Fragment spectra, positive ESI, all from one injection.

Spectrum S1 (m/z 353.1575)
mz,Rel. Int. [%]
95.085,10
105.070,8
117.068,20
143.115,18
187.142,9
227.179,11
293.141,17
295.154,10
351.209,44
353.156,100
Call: Low-mass fragments fit 95.085 C7H11+. RT = 173 s

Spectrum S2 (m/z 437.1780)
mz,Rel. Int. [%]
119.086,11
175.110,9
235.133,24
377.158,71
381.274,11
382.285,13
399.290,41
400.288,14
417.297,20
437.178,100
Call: Composition C20H30NaO9+; not identified further. A better scan would help confirm this. RT = 174 s

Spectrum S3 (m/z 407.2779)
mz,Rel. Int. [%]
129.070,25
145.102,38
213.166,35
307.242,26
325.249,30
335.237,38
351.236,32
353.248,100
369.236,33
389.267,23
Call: Composition C24H39O5+; not identified further. RT = 174 s

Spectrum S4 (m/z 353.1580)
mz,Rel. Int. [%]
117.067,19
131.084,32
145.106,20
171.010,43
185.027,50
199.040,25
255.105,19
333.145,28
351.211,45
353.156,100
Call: Ion formula probably C16H26NaO7+. A better scan would help confirm this. Some main peaks are unassigned, so the spectrum may be mixed. RT = 175 s

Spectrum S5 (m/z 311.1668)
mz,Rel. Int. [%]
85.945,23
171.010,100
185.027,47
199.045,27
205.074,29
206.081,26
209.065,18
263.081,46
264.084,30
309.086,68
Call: No annotation. RT = 176 s

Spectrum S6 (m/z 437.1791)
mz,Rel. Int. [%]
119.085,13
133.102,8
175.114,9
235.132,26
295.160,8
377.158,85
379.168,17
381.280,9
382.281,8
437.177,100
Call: Composition C20H30NaO9+; not identified further. A better scan would help confirm this. Confidence 0.90. RT = 176 s.
Peaks: m/z 119.085 C9H11+; m/z 133.102 C10H13+; m/z 235.132 C14H19O3+; m/z 377.158 C20H25O7+ (H5NaO2 lost); m/z 437.177 precursor

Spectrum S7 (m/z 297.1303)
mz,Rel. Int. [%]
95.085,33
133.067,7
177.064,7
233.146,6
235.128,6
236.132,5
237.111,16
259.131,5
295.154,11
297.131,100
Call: Ion formula probably C13H22NaO6+. RT = 176 s

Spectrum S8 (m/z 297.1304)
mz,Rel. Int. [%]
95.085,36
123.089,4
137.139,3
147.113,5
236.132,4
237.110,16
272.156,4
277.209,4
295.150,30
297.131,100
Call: Ion formula probably C13H22NaO6+. RT = 177 s

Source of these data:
Organism: Homo sapiens
Instrument: maXis
Study design: Fecal swab extracts from American Gut participants were profiled by untargeted LC-MS/MS. The design compares people who eat more than 30 types of plants per week with those who eat fewer than 10.
Run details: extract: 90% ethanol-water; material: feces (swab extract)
Data set: AMG Veg 500 09222016
Tags: fecal, American Gut, plant eaters
